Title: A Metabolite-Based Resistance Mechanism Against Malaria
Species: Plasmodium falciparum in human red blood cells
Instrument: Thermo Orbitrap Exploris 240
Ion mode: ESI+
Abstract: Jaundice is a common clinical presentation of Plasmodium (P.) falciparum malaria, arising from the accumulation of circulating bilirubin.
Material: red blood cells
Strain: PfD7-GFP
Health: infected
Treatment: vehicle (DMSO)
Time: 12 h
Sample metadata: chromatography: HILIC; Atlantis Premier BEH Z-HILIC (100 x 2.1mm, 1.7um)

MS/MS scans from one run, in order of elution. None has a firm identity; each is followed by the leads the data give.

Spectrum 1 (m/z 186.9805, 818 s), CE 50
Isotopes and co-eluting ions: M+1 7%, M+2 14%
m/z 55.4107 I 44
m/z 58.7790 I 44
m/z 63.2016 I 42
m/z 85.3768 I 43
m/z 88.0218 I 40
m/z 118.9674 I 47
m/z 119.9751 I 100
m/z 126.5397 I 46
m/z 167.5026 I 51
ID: Likely inorganic or metal-containing ion. (p = 0.80)

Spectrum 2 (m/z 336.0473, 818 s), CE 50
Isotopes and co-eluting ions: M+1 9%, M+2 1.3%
m/z 56.3546 I 4
m/z 59.4521 I 3
m/z 69.7001 I 4
m/z 97.0283 I 64 "C5H5O2+"
m/z 124.0392 I 100 "C6H6NO2+"
m/z 175.6177 I 4
m/z 221.2161 I 4
ID: Likely nicotinate mononucleotide, O=C([O-])c1ccc[n+](C2OC(COP(=O)(O)O)C(O)C2O)c1 (C11H14NO9P, [M+H]+). (p = 0.84).
Candidates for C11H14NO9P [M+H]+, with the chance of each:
- nicotinate mononucleotide, O=C([O-])c1ccc[n+](C2OC(COP(=O)(O)O)C(O)C2O)c1 (0.84)
- other (0.16)

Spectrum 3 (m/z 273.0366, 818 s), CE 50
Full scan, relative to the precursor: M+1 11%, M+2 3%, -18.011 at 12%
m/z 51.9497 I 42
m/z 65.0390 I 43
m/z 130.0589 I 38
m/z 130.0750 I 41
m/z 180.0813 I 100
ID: Composition C7H14O9P+; not identified further. A better scan would help confirm this. Much of the strong signal is not assigned to this ion.

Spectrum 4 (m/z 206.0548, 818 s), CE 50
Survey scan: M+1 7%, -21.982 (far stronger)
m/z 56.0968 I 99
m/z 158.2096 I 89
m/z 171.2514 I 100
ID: Composition C5H14NNaO4P+; not identified further. A better scan would help confirm this. Much of the strong signal is not assigned to this ion.

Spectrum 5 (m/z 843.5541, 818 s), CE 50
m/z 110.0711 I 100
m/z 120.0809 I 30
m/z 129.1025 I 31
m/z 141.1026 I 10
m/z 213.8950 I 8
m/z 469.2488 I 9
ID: By mass alone: 129.1025 C6H13N2O+, 120.0809 C8H10N+, 110.0711 C5H8N3+. Commonly read as 120.0809 (phenylalanine immonium), 110.0711 (histidine immonium), though other structures fit. The spectrum may be mixed.

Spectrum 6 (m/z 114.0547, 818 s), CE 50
m/z 43.0178 I 8 "C2H3O+ (C3H5NO lost)"
m/z 44.0494 I 100 "C2H6N+ (C3H2O2 lost)"
m/z 58.0651 I 6 "C3H8N+ (C2O2 lost)"
m/z 72.0808 I 18
m/z 86.0599 I 15 "C4H8NO+ (CO lost)"
m/z 86.0712 I 7
m/z 114.0552 I 54 "C5H8NO2+ (precursor)"
ID: Composition C5H8NO2+; not identified further. (p = 1.00) The spectrum may be mixed.
Candidates, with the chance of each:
- N-acetylalanine, CC(=O)NC(C)C(=O)O as [M+H-H2O]+ (0.27)
- 1-methylpyrrole-2,4-diol, Cn1cc(O)cc1O as [M+H]+ (0.04)
- other (0.69)

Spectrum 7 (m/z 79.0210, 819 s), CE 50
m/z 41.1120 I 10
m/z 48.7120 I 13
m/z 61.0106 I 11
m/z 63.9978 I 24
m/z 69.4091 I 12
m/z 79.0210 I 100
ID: Best structure, with high confidence: Dimethyl sulfoxide, C[S+](C)[O-] (C2H6OS, [M+H]+).

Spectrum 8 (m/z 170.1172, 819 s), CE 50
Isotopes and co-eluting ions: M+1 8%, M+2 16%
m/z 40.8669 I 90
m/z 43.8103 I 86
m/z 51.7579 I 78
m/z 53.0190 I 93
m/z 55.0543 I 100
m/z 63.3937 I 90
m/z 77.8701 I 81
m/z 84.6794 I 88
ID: Composition C9H16NO2+; not identified further. Much of the strong signal is not assigned to this ion.

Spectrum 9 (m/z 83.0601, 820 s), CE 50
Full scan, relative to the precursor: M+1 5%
m/z 42.0338 I 100 "C2H4N+ (C2H3N lost)"
m/z 44.2679 I 4
m/z 51.2232 I 3
m/z 58.7410 I 3
m/z 61.7307 I 4
m/z 62.1203 I 4
m/z 62.6978 I 4
m/z 65.1500 I 4
m/z 83.0602 I 30 "C4H7N2+ (precursor)"
ID: Composition C4H7N2+; not identified further. A better scan would help confirm this. (p = 0.98)

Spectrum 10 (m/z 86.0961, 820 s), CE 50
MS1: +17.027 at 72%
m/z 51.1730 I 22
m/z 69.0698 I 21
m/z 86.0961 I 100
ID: Composition C5H12N+; not identified further. A better scan would help confirm this.

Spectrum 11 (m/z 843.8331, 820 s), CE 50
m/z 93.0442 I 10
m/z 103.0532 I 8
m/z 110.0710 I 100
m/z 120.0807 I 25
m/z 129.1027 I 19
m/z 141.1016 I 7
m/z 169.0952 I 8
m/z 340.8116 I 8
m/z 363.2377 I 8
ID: By mass alone: 120.0807 C8H10N+, 110.0710 C5H8N3+, 93.0442 C5H5N2+. Commonly read as 120.0807 (phenylalanine immonium), 110.0710 (histidine immonium), though other structures fit. The spectrum may be mixed.

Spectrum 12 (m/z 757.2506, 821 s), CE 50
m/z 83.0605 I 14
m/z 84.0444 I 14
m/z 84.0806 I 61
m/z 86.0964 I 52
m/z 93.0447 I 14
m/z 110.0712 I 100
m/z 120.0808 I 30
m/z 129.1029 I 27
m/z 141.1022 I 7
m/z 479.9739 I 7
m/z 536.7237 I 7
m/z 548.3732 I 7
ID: By mass alone: 141.1022 C7H13N2O+, 120.0808 C8H10N+, 110.0712 C5H8N3+, 93.0447 C5H5N2+, 86.0964 C5H12N+, 84.0806 C5H10N+, 84.0444 C4H6NO+, 83.0605 C4H7N2+. Commonly read as 120.0808 (phenylalanine immonium), 110.0712 (histidine immonium), 86.0964 (leucine or isoleucine immonium), though other structures fit. Ranked ion formulas (unconfirmed): C30H41N6O17+ 0.12. The spectrum may be mixed.

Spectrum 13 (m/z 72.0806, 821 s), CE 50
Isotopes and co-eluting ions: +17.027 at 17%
m/z 40.4392 I 7
m/z 41.8348 I 8
m/z 42.2960 I 7
m/z 42.5868 I 7
m/z 44.0495 I 10 "C2H6N+ (C2H4 lost)"
m/z 50.7946 I 6
m/z 55.0542 I 33 "C4H7+ (NH3 lost)"
m/z 72.0807 I 100 "C4H10N+ (precursor)"
ID: Likely formula C4H9N ([M+H]+, ion C4H10N+). (p = 0.88).
Candidates, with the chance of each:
- Pyrrolidine, C1CCNC1 as [M+H]+ (0.22)
- 1-aminobutan-2-ol, CCC(O)CN as [M+H-H2O]+ (0.03)
- other (0.75)

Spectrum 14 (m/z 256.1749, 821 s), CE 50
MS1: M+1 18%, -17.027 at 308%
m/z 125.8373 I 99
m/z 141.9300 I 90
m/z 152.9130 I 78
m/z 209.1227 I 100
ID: Composition C10H26NO6+; not identified further. Another ion of the same compound would help confirm this. Much of the strong signal is not assigned to this ion.

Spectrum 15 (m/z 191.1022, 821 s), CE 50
m/z 82.0652 I 57 "C5H8N+"
m/z 128.0704 I 100 "C6H10NO2+ (CH5NO2 lost)"
m/z 148.1783 I 35
ID: Likely formula C7H14N2O4 ([M+H]+, ion C7H15N2O4+). Class: Carboxylic acids and derivatives. (p = 0.83).
Candidates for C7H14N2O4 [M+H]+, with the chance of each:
- 2,6-diaminopimelic acid, NC(CCCC(N)C(=O)O)C(=O)O (0.37)
- other (0.63)

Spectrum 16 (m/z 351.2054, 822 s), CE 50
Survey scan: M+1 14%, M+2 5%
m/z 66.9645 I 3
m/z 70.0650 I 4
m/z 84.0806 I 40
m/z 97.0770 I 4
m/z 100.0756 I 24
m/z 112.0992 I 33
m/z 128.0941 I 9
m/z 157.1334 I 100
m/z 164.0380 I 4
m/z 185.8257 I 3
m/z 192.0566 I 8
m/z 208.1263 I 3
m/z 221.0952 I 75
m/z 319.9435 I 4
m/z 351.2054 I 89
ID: By mass alone: 157.1334 C8H17N2O+, 100.0756 C5H10NO+, 84.0806 C5H10N+. Commonly read as 84.0806 (lysine or pipecolate immonium), though other structures fit. Ranked ion formulas (unconfirmed): C14H31N4O4S+ 0.08.
